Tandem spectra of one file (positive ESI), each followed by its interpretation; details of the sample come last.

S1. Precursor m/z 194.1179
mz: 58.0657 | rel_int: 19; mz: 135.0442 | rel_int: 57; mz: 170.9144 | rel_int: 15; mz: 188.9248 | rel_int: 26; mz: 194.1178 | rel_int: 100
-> [M]+ of C11H16NO2; a weak lead is (4-carboxyphenyl)methyl-trimethylazanium, C[N+](C)(C)Cc1ccc(C(=O)O)cc1 or something close to it. Class: Benzene and substituted derivatives. Estimated probability 0.52. tR 37 s.
Candidates for C11H16NO2 [M]+, with the chance of each: 0.39 (4-carboxyphenyl)methyl-trimethylazanium, C[N+](C)(C)Cc1ccc(C(=O)O)cc1; 0.03 (3-carboxyphenyl)methyl-trimethylazanium, C[N+](C)(C)Cc1cccc(C(=O)O)c1; 0.58 something else
Peak assignments: 58.0657 = C3H8N+; 135.0442 = C8H7O2+ (loss of C3H9N); 194.1178 = C11H16NO2+ (precursor)

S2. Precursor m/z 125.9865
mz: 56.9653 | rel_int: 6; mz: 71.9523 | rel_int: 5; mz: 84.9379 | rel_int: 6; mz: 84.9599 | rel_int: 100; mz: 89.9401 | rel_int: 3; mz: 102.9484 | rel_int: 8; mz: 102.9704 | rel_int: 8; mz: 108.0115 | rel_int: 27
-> Likely inorganic or metal-containing ion. Estimated probability 0.80. tR 37 s.

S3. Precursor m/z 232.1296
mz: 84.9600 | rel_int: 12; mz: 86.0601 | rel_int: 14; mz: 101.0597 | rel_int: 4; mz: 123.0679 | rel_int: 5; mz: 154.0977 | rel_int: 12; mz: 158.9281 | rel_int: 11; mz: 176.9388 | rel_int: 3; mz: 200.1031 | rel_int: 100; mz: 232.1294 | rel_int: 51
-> C9H18N3O4+; most likely C9H17N3O4 as [M+H]+. No structure assigned. Class: Carboxylic acids and derivatives. This scan alone may not settle the call. Estimated probability 0.73. tR 27 s.
Peak assignments: 86.0601 = C4H8NO+; 154.0977 = C7H12N3O+ (loss of C2H6O3); 200.1031 = C8H14N3O3+ (loss of CH4O); 232.1294 = C9H18N3O4+ (precursor)

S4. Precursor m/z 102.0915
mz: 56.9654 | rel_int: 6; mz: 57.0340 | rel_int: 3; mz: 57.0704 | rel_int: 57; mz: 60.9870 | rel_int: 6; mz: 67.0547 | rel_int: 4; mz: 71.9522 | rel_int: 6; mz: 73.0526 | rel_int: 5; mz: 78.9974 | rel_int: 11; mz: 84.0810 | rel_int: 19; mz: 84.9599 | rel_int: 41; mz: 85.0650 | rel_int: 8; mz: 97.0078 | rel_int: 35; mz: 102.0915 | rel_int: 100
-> The ion is C5H12NO+. tR 41 s.

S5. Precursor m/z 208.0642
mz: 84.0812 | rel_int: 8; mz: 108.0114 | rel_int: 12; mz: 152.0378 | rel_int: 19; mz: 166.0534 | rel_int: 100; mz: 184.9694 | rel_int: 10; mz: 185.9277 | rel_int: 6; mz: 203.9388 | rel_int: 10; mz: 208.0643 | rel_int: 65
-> Formula candidates: C7H14NO4S+, score 0.79. Top candidate: [M+H]+ of C7H13NO4S. Under C7H14NO4S+: fragments: 166.0534 C5H12NO3S+, 152.0378 C4H10NO3S+, 108.0114 C2H6NO2S+, 84.0812 C5H10N+. Mass differences fit C2H2O to 166.0534. tR 28 s.

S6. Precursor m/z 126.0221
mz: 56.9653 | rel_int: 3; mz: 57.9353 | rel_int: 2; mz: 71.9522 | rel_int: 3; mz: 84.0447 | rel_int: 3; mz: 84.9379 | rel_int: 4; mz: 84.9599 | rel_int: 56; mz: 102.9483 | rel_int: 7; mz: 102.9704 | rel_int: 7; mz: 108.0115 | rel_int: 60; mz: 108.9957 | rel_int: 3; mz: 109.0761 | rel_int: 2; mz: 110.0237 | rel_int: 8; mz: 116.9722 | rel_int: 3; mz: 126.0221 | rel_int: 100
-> [M+H]+ of C2H7NO3S: Taurine, NCCS(=O)(=O)O. tR 27 s.

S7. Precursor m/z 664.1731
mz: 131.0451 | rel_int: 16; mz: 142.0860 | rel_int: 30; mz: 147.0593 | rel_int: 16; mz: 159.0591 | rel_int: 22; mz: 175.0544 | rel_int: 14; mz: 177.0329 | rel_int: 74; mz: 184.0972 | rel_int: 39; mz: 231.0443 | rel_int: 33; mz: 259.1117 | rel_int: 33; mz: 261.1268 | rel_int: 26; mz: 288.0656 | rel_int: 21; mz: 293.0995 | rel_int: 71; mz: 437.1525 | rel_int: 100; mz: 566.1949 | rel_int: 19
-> Mass differences fit H3PO4 to 566.1949. tR 32 s.

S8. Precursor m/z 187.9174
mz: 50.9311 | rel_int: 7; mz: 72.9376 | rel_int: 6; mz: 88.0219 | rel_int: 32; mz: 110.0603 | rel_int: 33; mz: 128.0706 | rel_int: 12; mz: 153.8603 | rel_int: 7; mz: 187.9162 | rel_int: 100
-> Likely inorganic or metal-containing ion. This scan alone may not settle the call. Estimated probability 0.74. tR 27 s.

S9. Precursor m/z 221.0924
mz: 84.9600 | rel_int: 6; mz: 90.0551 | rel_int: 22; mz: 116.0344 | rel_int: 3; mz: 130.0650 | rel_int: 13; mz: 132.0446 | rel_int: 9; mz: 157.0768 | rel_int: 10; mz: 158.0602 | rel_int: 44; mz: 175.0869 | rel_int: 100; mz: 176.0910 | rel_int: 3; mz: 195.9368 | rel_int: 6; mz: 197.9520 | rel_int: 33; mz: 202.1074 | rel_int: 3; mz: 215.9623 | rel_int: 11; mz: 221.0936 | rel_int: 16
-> [M+H]+ of C11H12N2O3; best candidate, uncertain: Oxindolylalanine, NC(CC1C(=O)Nc2ccccc21)C(=O)O. Estimated probability 0.54. tR 30 s.
Candidates for C11H12N2O3 [M+H]+, with the chance of each: 0.54 Oxindolylalanine, NC(CC1C(=O)Nc2ccccc21)C(=O)O; 0.04 2-(3-amino-2-oxo-3,4-dihydro-1H-quinolin-4-yl)acetic acid, NC1C(=O)Nc2ccccc2C1CC(=O)O; 0.04 2-amino-3-(3-hydroxyindol-3-yl)propanoic acid, NC(CC1(O)C=Nc2ccccc21)C(=O)O; 0.04 O=C(O)C1CC2(O)c3ccccc3NC2N1; 0.34 something else
Peak assignments: 90.0551 = C3H8NO2+; 130.0650 = C9H8N+ (loss of C2H5NO3); 132.0446 = C8H6NO+ (loss of C3H7NO2); 157.0768 = C10H9N2+ (loss of CH2O2 + H2O); 158.0602 = C10H8NO+ (loss of CH5NO2); 175.0869 = C10H11N2O+ (loss of CH2O2); 221.0936 = C11H13N2O3+ (precursor)

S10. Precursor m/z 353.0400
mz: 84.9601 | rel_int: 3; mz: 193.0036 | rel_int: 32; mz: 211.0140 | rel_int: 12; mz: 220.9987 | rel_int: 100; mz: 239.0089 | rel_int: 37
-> Formula candidates: C9H13N4O9S+, score 0.16. Mass differences fit C5H8O4 to 220.9987. tR 24 s.

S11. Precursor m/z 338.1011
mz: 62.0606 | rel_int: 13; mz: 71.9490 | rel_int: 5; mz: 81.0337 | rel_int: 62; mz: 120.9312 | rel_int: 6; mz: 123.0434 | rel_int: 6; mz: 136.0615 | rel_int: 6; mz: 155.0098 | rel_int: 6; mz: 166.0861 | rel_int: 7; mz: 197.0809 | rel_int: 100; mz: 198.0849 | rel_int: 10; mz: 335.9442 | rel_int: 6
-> C12H21NO8P+; most likely C12H20NO8P as [M+H]+. No structure assigned. Estimated probability 0.72. tR 25 s.
Candidates for C12H20NO8P [M+H]+, with the chance of each: 0.10 NCCOP(=O)(O)OCC(O)COC(=O)CCc1ccco1 (in silico); 0.06 NCCOP(=O)(O)OCC(CO)OC(=O)CCc1ccco1 (in silico); 0.84 something else
Peak assignments: 62.0606 = C2H8NO+; 81.0337 = C5H5O+; 123.0434 = C7H7O2+; 136.0615 = C4H10NO4+; 155.0098 = C3H8O5P+; 166.0861 = C9H12NO2+; 197.0809 = C10H13O4+

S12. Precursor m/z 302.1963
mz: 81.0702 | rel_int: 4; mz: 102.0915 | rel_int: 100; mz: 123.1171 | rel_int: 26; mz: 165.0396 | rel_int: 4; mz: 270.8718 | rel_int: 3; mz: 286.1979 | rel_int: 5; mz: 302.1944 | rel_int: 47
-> [M+H]+ of C15H27NO5; best candidate, uncertain: CC1(C)CC(OC(=O)CCC(=O)O)CC(C)(C)N1CCO. Estimated probability 0.64. tR 35 s.
Candidates for C15H27NO5 [M+H]+, with the chance of each: 0.64 CC1(C)CC(OC(=O)CCC(=O)O)CC(C)(C)N1CCO; 0.05 CC1(C)CC(O)CC(C)(C)N1CCOC(=O)CCC(=O)O; 0.04 CCON1C(C)(C)CC(OC(=O)CCC(=O)O)CC1(C)C; 0.03 CC(O)N1C(C)(C)CC(OC(=O)CCC(=O)O)CC1(C)C; 0.24 something else
Peak assignments: 81.0702 = C6H9+; 102.0915 = C5H12NO+; 123.1171 = C9H15+; 302.1944 = C15H28NO5+ (precursor)

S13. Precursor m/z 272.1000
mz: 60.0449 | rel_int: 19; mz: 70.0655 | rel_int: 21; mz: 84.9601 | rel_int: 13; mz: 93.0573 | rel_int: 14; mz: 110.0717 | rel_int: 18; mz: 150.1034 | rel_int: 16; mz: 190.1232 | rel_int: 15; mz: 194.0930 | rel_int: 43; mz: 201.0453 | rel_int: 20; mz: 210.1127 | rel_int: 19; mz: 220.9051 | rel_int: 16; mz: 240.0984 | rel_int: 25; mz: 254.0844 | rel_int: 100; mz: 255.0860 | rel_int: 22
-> Low-mass fragments fit 70.0655 C4H8N+, 60.0449 C2H6NO+. Commonly read as 70.0655 (proline immonium), though other structures fit. tR 29 s.

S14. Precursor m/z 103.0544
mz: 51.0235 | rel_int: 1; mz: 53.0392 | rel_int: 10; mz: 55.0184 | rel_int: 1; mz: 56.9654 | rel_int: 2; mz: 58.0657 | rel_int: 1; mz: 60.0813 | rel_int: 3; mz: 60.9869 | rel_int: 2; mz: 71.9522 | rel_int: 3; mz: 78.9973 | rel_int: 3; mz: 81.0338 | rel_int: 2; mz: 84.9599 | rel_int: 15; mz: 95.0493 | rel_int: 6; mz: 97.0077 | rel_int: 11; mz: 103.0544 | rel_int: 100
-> The ion is C8H7+. This scan alone may not settle the call. tR 29 s.

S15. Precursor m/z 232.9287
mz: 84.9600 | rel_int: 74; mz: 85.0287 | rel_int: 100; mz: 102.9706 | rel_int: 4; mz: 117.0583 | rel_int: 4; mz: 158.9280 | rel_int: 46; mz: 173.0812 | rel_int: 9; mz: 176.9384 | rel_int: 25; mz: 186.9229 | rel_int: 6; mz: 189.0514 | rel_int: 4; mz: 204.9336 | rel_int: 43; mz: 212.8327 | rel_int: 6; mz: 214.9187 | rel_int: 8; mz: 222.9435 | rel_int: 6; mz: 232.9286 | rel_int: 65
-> Likely inorganic or metal-containing ion. Estimated probability 0.80. tR 42 s.

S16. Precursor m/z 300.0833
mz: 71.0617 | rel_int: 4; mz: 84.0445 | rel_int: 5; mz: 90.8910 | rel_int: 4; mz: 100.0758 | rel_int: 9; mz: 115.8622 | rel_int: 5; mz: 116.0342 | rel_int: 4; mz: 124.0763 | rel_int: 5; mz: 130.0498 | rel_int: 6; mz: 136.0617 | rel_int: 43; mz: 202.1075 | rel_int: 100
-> Likely Phosphopantothenic acid, CC(C)(COP(=O)(O)O)C(O)C(=O)NCCC(=O)O (C9H18NO8P, [M+H]+). Class: Carboxylic acids and derivatives. Estimated probability 0.71. tR 24 s.
Candidates for C9H18NO8P [M+H]+, with the chance of each: 0.71 Phosphopantothenic acid, CC(C)(COP(=O)(O)O)C(O)C(=O)NCCC(=O)O; 0.29 something else
Peak assignments: 84.0445 = C4H6NO+; 100.0758 = C5H10NO+; 116.0342 = C4H6NO3+ (*C(=O)NCCC(=O)O); 124.0763 = C7H10NO+; 130.0498 = C5H8NO3+; 202.1075 = C9H16NO4+ (*CC(C)(C)C(O)C(=O)NCCC(=O)O)

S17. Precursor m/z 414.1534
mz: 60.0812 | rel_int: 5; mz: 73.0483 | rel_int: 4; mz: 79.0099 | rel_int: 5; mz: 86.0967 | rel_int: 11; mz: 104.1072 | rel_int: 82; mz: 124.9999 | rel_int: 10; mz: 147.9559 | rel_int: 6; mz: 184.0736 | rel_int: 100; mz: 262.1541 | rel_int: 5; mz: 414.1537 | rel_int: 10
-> Ion formula probably C15H29NO10P+. Class: Glycerophospholipids. Estimated probability 0.76. tR 24 s.
Peak assignments: 60.0812 = C3H10N+; 86.0967 = C5H12N+; 104.1072 = C5H14NO+; 124.9999 = C2H6O4P+; 184.0736 = C5H15NO4P+; 414.1537 = C15H29NO10P+ (precursor)

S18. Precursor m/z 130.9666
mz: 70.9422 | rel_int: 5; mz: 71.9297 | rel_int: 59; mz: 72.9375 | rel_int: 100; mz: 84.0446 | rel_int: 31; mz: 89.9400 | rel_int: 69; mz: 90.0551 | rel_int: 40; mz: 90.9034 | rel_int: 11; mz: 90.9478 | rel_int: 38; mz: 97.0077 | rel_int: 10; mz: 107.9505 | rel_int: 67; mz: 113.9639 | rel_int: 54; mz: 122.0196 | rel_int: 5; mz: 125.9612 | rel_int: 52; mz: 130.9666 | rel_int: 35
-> Probably not a sample metabolite as such: iron adduct ion, FeC2H5NO2+. Estimated probability 0.97. tR 37 s.

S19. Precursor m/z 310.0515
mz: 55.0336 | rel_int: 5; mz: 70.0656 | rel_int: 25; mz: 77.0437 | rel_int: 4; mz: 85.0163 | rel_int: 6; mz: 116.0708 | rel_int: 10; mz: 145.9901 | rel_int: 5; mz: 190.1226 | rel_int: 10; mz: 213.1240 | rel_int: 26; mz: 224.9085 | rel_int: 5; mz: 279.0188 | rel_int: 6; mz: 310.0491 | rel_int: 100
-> Low-mass fragments fit 116.0708 C5H10NO2+, 70.0656 C4H8N+. Commonly read as 70.0656 (proline immonium), though other structures fit. tR 29 s.

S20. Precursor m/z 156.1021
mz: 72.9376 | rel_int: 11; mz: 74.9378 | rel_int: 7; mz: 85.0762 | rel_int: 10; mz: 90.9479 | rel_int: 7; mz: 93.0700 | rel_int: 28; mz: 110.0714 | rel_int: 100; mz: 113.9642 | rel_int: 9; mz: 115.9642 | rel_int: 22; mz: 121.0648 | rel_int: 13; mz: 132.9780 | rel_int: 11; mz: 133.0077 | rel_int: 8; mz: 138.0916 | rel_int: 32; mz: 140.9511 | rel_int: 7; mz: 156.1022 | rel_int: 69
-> Ion formula probably C8H14NO2+. This spectrum alone may not be enough to confirm it. tR 25 s.

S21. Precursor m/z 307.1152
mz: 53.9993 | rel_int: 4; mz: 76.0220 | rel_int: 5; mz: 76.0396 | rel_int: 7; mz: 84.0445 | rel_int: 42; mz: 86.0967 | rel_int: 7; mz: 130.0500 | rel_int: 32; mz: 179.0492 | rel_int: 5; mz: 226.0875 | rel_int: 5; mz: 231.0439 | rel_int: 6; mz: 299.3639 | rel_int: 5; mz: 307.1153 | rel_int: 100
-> Formula candidates: C12H23N2O3S2+, score 0.13. Low-mass fragments fit 130.0500 C5H8NO3+, 86.0967 C5H12N+, 84.0445 C4H6NO+, 76.0396 C2H6NO2+. Commonly read as 86.0967 (leucine or isoleucine immonium), 84.0445 (glutamate or glutamine fragment), though other structures fit. tR 40 s.

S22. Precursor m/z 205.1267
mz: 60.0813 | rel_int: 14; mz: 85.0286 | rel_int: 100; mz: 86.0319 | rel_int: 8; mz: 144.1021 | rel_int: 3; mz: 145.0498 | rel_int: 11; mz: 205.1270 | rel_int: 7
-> Ion formula probably C9H18NO4+. The selected precursor is its M+1 isotope peak. Estimated probability 0.88. tR 26 s.

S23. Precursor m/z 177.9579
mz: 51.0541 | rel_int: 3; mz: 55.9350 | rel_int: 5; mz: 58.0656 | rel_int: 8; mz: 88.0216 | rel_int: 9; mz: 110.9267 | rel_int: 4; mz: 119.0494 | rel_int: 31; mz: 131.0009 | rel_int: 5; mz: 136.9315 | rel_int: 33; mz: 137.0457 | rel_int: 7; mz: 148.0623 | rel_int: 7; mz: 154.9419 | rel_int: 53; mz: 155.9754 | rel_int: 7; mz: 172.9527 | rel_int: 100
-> Likely inorganic or metal-containing ion. Estimated probability 0.80. tR 37 s.

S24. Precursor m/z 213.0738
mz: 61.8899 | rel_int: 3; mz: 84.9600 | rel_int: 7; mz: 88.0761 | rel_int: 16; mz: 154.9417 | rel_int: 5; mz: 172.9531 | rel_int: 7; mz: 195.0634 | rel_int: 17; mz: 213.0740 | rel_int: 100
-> Mass differences fit H2O to 195.0634. tR 29 s.

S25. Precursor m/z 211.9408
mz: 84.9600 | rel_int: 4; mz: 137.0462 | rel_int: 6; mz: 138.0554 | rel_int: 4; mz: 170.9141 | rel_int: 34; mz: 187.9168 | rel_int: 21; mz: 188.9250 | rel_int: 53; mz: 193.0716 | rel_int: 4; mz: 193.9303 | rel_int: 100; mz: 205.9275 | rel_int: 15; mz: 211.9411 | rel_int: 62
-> Likely inorganic or metal-containing ion. Estimated probability 0.80. tR 28 s.

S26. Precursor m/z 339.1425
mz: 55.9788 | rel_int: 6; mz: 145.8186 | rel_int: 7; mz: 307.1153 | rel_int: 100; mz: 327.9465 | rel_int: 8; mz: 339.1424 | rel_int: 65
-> Ion formula probably C15H24NaO7+. This scan alone may not settle the call. Estimated probability 0.68. tR 38 s.
Peak assignments: 307.1153 = C14H20NaO6+ (loss of CH4O); 339.1424 = C15H24NaO7+ (precursor)

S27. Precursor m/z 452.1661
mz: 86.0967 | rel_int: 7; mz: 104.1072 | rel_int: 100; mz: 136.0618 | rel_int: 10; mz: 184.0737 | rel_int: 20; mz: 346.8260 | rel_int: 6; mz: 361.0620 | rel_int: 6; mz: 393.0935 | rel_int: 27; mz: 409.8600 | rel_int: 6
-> Formula candidates: C20H26N3O9+, score 0.36. Mass differences fit C3H9N to 393.0935. Low-mass fragments fit 136.0618 C5H6N5+, 104.1072 C5H14NO+, 86.0967 C5H12N+. Commonly read as 104.1072 (choline), though other structures fit. tR 28 s.

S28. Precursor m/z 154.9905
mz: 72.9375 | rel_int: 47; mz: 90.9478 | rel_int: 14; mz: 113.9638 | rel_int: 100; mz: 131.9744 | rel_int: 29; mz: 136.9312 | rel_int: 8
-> Likely inorganic or metal-containing ion. Estimated probability 0.80. tR 35 s.

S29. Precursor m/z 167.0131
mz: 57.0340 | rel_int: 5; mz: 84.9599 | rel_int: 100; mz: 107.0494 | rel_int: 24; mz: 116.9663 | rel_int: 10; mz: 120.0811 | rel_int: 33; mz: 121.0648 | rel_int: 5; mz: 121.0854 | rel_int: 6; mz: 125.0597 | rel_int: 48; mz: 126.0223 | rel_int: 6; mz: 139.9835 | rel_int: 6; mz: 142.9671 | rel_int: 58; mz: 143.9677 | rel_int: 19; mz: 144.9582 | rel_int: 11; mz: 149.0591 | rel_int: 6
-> Probably not a sample metabolite as such: calcium adduct ion, CaC5H7N2O2+. This scan alone may not settle the call. Estimated probability 0.84. tR 41 s.

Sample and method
Organism: Mus musculus
Acquired on: Q Exactive
Preparation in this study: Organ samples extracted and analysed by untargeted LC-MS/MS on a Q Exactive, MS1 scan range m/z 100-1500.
Run details: sex: female
Project: ABX 3D Mouse Plates 22-28
MassIVE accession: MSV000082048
